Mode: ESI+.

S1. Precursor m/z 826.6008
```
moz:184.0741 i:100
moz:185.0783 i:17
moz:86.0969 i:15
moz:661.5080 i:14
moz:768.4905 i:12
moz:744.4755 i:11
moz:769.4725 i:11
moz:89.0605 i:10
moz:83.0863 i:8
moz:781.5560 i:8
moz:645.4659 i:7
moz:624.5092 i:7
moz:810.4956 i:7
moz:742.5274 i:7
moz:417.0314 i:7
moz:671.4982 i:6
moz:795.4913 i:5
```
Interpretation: Likely formula C46H84NO9P ([M+H]+, ion C46H85NO9P+). Retention 378 s.
Peak assignments: 83.0863 = C6H11+; 86.0969 = C5H12N+; 184.0741 = C5H15NO4P+; 624.5092 = C37H71NO4P+; 671.4982 = C38H72O7P+

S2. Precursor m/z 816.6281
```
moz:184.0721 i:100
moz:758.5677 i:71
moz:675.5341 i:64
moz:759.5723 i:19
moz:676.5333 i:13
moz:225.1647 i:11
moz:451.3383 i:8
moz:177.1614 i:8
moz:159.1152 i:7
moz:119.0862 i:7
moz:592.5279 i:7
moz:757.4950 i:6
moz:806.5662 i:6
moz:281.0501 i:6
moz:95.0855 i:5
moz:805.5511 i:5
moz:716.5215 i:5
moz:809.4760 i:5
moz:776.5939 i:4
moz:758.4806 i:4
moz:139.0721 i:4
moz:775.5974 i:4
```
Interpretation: Fragments with one fitting formula: 119.0862 C9H11+, 95.0855 C7H11+. No confident formula. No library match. Retention 381 s.

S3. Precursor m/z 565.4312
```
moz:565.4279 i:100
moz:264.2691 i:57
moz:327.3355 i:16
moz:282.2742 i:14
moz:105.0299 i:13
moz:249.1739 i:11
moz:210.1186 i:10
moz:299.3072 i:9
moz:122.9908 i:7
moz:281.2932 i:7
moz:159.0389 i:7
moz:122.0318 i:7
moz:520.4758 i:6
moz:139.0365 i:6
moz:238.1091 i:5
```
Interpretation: Tentative composition C32H62NaO4S+. Another ion of the same compound would help confirm this. Retention 410 s.

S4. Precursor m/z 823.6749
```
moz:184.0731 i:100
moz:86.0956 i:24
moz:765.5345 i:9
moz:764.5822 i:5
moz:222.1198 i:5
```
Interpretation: Likely formula C48H91N2O6P ([M+H]+, ion C48H92N2O6P+). Retention 414 s.
Peak assignments: 86.0956 = C5H12N+; 184.0731 = C5H15NO4P+

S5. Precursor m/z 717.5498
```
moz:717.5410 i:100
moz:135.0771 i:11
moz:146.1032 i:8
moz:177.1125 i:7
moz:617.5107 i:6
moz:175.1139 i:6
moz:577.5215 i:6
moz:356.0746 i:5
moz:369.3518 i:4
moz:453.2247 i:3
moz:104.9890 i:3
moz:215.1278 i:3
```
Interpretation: Tentative composition C45H74NaO5+. Retention 417 s.
Peak assignments: 135.0771 = C7H12NaO+; 215.1278 = C11H19O4+; 369.3518 = C27H45+; 577.5215 = C37H69O4+; 717.5410 = C45H74NaO5+ (precursor)

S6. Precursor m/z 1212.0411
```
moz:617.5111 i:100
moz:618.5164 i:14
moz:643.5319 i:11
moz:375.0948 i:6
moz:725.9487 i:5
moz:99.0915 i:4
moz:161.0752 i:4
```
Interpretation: Tentative composition C74H140NaO10+. Some main peaks are unassigned, so the spectrum may be mixed. Retention 420 s.

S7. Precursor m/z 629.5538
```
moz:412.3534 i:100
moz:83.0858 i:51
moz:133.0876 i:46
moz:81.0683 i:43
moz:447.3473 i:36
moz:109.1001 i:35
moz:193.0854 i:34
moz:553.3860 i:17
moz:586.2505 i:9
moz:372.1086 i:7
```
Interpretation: Tentative composition C39H74NaO4+. Retention 422 s.
Peak assignments: 83.0858 = C6H11+; 109.1001 = C8H13+

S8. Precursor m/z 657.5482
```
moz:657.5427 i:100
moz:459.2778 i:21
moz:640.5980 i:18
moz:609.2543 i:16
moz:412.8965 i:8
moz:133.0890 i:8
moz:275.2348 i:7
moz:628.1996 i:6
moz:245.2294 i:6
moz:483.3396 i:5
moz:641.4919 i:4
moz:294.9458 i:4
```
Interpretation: Ion formula C40H74NaO5+; adduct and structure open. Another ion of the same compound would help confirm this. Retention 427 s.

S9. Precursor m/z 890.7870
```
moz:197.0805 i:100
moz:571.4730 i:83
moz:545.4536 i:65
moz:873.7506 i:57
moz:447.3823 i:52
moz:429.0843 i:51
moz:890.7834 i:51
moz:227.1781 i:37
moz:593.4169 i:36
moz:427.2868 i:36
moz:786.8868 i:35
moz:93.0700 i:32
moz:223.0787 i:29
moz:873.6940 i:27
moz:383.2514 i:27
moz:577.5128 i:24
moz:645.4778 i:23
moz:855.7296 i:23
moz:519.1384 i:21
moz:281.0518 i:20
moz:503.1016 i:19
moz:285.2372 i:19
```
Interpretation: Ion formula C55H104NO7+; adduct and structure open. This scan alone may not settle the call. Retention 453 s.

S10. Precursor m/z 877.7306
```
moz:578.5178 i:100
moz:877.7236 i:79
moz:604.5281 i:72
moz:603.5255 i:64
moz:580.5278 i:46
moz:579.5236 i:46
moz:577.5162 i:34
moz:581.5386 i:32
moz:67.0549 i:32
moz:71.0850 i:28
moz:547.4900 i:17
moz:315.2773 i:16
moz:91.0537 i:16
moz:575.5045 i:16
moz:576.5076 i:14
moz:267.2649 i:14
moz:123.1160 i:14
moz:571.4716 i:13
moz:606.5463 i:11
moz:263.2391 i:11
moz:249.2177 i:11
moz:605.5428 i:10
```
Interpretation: Tentative composition C57H97O6+. This scan alone may not settle the call. Some main peaks are unassigned, so the spectrum may be mixed. Retention 474 s.

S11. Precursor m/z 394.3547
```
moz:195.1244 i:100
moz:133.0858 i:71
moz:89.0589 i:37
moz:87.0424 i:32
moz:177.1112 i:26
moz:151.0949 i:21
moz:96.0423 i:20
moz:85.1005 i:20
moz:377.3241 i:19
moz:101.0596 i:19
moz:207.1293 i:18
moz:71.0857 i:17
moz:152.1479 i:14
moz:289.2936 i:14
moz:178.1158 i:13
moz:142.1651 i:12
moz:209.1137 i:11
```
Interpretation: Losses from the precursor: NH3 to 377.3241. Fragments with one fitting formula: 89.0589 C4H9O2+, 85.1005 C6H13+, 71.0857 C5H11+. Possible markers: 89.0589 (polyethylene glycol unit). No confident formula. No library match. Retention 520 s.

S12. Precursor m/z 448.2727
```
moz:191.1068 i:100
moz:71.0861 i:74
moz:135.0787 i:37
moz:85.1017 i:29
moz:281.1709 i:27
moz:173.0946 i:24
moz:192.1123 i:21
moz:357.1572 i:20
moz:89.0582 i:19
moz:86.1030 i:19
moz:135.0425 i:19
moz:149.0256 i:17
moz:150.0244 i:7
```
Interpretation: Fragments with one fitting formula: 85.1017 C6H13+, 71.0861 C5H11+. No confident formula. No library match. Retention 524 s.

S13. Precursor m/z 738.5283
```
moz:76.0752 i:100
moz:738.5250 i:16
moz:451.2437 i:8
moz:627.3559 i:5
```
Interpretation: Tentative composition C50H69NNaO2+. Retention 527 s.
Peak assignments: 76.0752 = C3H10NO+; 738.5250 = C50H69NNaO2+ (precursor)

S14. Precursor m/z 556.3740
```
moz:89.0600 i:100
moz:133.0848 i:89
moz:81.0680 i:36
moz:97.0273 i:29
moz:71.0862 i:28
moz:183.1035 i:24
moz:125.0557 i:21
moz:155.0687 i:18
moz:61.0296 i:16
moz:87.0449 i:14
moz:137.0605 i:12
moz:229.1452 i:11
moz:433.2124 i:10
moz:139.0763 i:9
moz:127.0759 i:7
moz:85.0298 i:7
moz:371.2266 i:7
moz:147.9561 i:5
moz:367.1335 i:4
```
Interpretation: Tentative composition C26H54NO11+. This spectrum alone may not be enough to confirm it. Retention 570 s.
Peak assignments: 71.0862 = C5H11+; 87.0449 = C4H7O2+; 89.0600 = C4H9O2+; 97.0273 = C5H5O2+; 127.0759 = C7H11O2+; 133.0848 = C6H13O3+; 137.0605 = C8H9O2+; 139.0763 = C8H11O2+; 183.1035 = C13H13N+•; 229.1452 = C15H19NO+•; 371.2266 = C16H35O9+

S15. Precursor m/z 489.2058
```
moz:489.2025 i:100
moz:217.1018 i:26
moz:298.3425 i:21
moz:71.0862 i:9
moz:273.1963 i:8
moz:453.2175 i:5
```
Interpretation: Tentative composition C28H29N2O6+. This scan alone may not settle the call. Retention 570 s.
Peak assignments: 71.0862 = C5H11+; 217.1018 = C17H13+; 489.2025 = C28H29N2O6+ (precursor)

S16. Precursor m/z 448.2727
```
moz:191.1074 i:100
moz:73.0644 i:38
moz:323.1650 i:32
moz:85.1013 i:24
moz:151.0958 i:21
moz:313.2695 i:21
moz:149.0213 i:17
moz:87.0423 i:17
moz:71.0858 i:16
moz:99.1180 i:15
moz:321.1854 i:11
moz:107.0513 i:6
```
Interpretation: Fragments with one fitting formula: 85.1013 C6H13+, 71.0858 C5H11+. No confident formula. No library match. Retention 616 s.

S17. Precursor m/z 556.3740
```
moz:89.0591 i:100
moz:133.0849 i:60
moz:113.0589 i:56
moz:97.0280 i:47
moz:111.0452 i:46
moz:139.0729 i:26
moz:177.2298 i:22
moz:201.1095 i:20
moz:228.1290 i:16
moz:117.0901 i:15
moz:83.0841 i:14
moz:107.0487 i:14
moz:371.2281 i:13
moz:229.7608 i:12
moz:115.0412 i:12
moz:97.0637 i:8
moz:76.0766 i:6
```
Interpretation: Fragments with one fitting formula: 89.0591 C4H9O2+, 76.0766 C3H10NO+. Possible markers: 89.0591 (polyethylene glycol unit). No confident formula. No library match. Retention 619 s.

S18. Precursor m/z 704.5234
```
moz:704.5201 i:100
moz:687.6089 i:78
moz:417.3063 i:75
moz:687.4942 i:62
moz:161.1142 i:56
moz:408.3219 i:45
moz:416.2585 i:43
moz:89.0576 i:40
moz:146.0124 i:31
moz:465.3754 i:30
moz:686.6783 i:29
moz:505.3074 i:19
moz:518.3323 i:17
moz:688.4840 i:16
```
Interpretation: Tentative composition C34H74NO13+. This scan alone may not settle the call. Retention 638 s.

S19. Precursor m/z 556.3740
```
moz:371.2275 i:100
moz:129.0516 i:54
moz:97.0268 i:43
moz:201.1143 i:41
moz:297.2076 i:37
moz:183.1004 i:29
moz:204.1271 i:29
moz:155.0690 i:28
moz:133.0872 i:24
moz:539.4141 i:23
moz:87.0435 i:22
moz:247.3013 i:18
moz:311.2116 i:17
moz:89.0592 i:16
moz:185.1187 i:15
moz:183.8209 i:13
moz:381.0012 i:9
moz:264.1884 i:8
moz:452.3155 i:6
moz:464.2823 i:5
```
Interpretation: Fragments with one fitting formula: 89.0592 C4H9O2+, 87.0435 C4H7O2+. Possible markers: 89.0592 (polyethylene glycol unit). No confident formula. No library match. Retention 656 s.

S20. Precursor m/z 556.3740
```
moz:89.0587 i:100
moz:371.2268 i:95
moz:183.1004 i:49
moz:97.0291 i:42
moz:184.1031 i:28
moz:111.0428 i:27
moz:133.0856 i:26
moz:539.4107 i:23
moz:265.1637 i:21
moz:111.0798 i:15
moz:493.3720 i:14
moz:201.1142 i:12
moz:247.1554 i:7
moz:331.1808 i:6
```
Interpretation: Fragments with one fitting formula: 97.0291 C5H5O2+, 89.0587 C4H9O2+. Possible markers: 89.0587 (polyethylene glycol unit). No confident formula. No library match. Retention 678 s.

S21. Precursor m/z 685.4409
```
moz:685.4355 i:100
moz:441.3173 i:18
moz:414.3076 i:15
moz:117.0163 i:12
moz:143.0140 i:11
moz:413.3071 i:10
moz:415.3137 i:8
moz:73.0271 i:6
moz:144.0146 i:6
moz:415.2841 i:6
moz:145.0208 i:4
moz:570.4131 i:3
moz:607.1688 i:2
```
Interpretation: Ion formula C42H63NaO4P+; adduct and structure open. Another ion of the same compound would help confirm this. Retention 684 s.

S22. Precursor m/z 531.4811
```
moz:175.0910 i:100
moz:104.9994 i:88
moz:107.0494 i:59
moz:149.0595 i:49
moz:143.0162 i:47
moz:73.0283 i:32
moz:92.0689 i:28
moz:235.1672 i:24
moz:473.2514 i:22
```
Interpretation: Tentative composition C35H63O3+. Another ion of the same compound would help confirm this. Retention 719 s.

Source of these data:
Acquired on: 6560 Q-TOF LC/MS
Study design: Untargeted LC-HRMS lipidomics platform applied to zebrafish liver tissue.
Run type: pooled QC
Dataset: Lipidomics of zebrafish liver tissues
Repository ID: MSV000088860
